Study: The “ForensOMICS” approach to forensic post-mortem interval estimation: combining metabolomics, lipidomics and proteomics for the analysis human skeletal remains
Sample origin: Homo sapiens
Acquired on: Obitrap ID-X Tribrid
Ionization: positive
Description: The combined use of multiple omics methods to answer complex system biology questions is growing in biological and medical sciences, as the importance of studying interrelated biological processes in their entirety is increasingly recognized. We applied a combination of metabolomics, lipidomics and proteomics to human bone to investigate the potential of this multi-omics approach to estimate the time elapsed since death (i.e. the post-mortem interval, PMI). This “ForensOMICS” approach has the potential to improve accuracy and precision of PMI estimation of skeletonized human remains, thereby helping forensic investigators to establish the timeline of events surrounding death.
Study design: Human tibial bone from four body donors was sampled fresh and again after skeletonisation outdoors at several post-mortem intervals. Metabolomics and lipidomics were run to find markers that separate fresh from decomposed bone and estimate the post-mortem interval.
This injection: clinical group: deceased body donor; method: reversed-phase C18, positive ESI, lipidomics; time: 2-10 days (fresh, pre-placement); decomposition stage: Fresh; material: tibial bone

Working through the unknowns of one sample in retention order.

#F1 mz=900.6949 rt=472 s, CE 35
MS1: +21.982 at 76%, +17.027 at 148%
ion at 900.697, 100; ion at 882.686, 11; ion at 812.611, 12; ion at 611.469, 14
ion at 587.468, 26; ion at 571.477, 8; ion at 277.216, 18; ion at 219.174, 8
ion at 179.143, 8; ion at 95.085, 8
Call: Low-mass fragments fit 95.085 C7H11+. Formula: undetermined. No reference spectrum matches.

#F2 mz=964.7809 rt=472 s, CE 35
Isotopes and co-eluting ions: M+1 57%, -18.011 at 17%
ion at 828.671, 57; ion at 589.483, 98 "C37H65O5+"; ion at 573.488, 72 "C37H65O4+"; ion at 545.384, 56
ion at 529.389, 65; ion at 507.405, 100 "C31H55O5+"; ion at 313.274, 59 "C19H37O3+"; ion at 277.216, 73 "C18H29O2+"
ion at 121.101, 61 "C9H13+"; ion at 107.085, 57 "C8H11+"
Call: Ion formula probably C57H106NO10+. Another ion of the same compound would help confirm this. (p = 0.55)

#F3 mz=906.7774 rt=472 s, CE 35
ion at 887.897, 23; ion at 825.698, 100 "C53H93O6+"; ion at 533.203, 21; ion at 517.041, 22
ion at 421.121, 22; ion at 261.222, 21 "C18H29O+"; ion at 243.124, 23; ion at 200.815, 22
ion at 133.101, 31 "C10H13+"; ion at 95.085, 29 "C7H11+"
Call: Ion formula probably C55H104NO8+. The spectrum may be mixed.

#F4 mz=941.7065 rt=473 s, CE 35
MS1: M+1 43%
ion at 941.704, 39 "C55H98NaO10+ precursor"; ion at 923.694, 17 "C55H96NaO9+"; ion at 853.616, 100 "C50H86NaO9+"; ion at 835.606, 41
ion at 781.524, 8; ion at 765.528, 83; ion at 753.527, 13 "C44H74NaO8+"; ion at 644.461, 9
ion at 629.475, 9; ion at 541.387, 17
Call: Ion formula probably C55H98NaO10+. The call may need more than this one scan. (p = 0.65)

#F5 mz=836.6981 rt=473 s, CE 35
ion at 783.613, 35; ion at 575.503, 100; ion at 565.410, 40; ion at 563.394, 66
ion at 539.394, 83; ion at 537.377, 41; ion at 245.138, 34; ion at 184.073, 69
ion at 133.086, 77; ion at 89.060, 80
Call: Low-mass fragments fit 133.086 C6H13O3+, 89.060 C4H9O2+. Possible markers: 133.086 (polyethylene glycol unit), 89.060 (polyethylene glycol unit). Formula: undetermined. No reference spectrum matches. The spectrum may be mixed.

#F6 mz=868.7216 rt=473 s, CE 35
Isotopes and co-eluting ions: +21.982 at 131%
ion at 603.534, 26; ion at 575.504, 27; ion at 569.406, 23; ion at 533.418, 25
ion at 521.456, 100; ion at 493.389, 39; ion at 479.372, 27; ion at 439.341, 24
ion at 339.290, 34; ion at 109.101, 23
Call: Low-mass fragments fit 109.101 C8H13+. Formula: undetermined. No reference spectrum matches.

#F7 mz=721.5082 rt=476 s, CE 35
ion at 185.078, 12; ion at 184.075, 100 "C12H10NO+"; ion at 125.001, 6 "C2H6O4P+"; ion at 86.097, 8 "C5H12N+"
Call: Ion formula probably C44H70N2O4P+. Another ion of the same compound would help confirm this. (p = 0.65) The spectrum may be mixed.

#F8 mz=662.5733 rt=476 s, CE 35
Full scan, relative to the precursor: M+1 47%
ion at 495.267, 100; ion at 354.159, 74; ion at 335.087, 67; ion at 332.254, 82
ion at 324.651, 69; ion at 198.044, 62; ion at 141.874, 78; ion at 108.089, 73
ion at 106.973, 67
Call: The ion is C41H76NO5+. A better scan would help confirm this. Some main peaks are unassigned, so the spectrum may be mixed.
